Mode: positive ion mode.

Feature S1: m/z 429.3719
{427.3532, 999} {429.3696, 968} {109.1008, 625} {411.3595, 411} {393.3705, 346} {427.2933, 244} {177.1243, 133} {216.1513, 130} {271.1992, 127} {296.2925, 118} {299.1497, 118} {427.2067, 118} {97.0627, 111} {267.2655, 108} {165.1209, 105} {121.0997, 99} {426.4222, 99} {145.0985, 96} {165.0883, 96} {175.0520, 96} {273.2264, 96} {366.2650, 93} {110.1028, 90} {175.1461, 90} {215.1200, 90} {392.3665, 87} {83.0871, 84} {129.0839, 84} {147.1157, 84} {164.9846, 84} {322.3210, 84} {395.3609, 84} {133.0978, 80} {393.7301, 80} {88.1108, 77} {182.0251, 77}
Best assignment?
Ion formula probably C29H49O2+. Retention 697 s.

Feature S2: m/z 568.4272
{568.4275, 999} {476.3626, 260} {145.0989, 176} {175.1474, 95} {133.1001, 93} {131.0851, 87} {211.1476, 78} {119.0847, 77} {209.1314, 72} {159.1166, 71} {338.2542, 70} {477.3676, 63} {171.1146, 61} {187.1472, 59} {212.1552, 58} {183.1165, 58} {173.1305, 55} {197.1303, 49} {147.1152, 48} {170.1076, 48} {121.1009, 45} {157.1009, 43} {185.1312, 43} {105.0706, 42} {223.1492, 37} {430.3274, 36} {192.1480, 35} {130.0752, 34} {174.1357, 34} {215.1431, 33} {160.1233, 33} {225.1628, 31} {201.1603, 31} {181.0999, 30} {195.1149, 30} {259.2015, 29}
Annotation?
Fragments with one fitting formula: 159.1166 C12H15+, 157.1009 C12H13+, 131.0851 C10H11+, 121.1009 C9H13+, 105.0706 C8H9+. Retention 692 s.

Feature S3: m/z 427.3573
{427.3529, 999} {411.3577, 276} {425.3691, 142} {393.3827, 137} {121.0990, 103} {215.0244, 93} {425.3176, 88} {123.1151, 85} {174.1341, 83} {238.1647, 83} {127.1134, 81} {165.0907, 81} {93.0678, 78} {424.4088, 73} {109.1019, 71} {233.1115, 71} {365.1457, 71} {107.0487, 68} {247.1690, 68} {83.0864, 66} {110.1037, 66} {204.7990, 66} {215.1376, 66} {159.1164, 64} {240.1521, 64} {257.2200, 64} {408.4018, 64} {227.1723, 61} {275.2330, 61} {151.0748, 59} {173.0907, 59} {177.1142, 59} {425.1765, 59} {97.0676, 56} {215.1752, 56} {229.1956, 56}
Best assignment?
The ion is C29H47O2+. A better scan would help confirm this. Retention 696 s.

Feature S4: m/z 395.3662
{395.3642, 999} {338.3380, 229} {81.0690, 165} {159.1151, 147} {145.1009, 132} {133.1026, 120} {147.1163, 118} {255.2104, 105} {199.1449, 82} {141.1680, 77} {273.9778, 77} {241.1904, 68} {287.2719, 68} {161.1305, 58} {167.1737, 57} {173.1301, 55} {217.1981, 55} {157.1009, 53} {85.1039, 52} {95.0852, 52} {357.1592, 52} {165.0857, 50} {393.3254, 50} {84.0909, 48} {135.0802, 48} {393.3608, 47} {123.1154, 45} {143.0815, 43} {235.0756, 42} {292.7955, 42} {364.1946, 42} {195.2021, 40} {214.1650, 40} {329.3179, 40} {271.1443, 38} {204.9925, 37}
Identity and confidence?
The ion is C29H47+. A better scan would help confirm this. Retention 692 s.

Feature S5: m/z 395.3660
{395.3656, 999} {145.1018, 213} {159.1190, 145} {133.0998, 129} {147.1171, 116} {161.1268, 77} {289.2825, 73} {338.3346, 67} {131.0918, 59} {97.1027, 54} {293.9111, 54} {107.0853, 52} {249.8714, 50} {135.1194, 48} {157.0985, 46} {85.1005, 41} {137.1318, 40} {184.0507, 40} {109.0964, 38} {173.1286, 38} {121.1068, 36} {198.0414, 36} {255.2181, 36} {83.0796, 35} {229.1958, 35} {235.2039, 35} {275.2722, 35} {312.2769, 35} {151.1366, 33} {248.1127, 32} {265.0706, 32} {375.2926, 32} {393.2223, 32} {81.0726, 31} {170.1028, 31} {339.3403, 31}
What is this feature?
Ion formula probably C29H47+. Retention 691 s.

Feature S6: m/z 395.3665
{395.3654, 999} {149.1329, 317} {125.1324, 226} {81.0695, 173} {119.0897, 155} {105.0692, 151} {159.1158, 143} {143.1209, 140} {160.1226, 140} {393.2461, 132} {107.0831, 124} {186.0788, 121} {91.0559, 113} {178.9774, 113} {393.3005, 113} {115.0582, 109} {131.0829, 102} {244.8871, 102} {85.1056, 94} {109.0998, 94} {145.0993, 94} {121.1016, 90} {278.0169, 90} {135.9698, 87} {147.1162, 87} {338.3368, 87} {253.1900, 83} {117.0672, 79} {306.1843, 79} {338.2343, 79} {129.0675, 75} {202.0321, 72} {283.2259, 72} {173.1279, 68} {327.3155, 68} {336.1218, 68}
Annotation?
Ion formula probably C29H47+. A better scan would help confirm this. Retention 695 s.

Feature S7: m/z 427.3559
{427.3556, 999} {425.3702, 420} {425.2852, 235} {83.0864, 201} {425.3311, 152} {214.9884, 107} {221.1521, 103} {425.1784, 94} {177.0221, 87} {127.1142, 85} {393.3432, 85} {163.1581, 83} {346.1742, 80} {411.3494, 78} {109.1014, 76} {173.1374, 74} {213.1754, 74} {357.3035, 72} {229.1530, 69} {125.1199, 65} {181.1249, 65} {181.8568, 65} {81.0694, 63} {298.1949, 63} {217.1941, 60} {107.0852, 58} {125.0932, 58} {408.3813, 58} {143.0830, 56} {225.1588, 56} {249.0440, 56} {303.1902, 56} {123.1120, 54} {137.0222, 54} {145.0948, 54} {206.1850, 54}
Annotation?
Ion formula probably C29H47O2+. A better scan would help confirm this. Retention 694 s.

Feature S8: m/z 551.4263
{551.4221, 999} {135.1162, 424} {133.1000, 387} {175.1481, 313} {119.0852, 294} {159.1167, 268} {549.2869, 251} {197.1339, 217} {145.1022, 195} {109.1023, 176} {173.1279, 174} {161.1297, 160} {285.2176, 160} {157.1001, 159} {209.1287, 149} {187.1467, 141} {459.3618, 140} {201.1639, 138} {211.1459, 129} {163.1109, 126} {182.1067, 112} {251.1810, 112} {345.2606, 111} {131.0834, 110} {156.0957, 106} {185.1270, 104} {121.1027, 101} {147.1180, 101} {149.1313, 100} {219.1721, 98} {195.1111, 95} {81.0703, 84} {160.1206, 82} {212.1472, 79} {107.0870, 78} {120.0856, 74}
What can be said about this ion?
Ion formula probably C40H55O+. A better scan would help confirm this. (p = 0.84). Retention 691 s.
Candidates for C40H56O2 [M+H-H2O]+, with the chance of each: Lutein, CC(C=CC=C(C)C=CC1=C(C)CC(O)CC1(C)C)=CC=CC=C(C)C=CC=C(C)C=CC1C(C)=CC(O)CC1(C)C 0.19; 5,6-epoxi-beta-cryptoxanthin, CC(C=CC=C(C)C=CC1=C(C)CCCC1(C)C)=CC=CC=C(C)C=CC=C(C)C=CC12OC1(C)CC(O)CC2(C)C 0.04; other 0.77
Assigned peaks: 551.4221 C40H55O+ precursor; 459.3618 C33H47O+; 285.2176 C20H29O+; 219.1721 C15H23O+; 211.1459 C16H19+; 201.1639 C15H21+; 187.1467 C14H19+; 175.1481 C13H19+; 163.1109 C11H15O+; 159.1167 C12H15+; 157.1001 C12H13+; 149.1313 C11H17+; 135.1162 C10H15+; 133.1000 C10H13+; 119.0852 C9H11+; 81.0703 C6H9+

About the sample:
Sample origin: Mus musculus
Instrument: maXis
Study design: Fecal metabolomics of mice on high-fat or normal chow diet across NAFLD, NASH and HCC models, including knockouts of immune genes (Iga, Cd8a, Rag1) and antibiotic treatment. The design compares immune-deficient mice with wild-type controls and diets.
Extract: ethanol-water (9:1)
Method: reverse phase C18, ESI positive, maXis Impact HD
Treatment: normal chow diet
Time: 6 months
Antibiotics: none
Strain: C57Bl/6
Material: feces
Dataset: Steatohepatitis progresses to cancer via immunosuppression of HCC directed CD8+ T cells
